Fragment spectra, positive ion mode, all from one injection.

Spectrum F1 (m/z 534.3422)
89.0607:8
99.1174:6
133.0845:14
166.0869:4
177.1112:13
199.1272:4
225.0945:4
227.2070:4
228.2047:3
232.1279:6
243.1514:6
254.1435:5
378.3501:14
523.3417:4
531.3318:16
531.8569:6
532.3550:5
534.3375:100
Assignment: Small ions: 166.0869 C9H12NO2+, 99.1174 C7H15+. No formula scored well. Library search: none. Eluted at 361 s.

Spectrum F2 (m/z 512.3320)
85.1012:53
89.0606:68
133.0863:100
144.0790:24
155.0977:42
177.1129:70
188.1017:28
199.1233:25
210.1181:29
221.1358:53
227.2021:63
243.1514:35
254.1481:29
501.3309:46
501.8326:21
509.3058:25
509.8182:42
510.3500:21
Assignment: Small ions: 85.1012 C6H13+. No formula scored well. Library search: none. Eluted at 361 s.

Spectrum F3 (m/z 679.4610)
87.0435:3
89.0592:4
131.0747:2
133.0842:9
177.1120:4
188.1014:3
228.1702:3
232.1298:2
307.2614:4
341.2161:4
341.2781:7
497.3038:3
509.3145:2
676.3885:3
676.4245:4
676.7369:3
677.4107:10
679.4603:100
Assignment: Ion formula probably C33H68NaO12+. Another ion of the same compound would help confirm this. Eluted at 362 s.
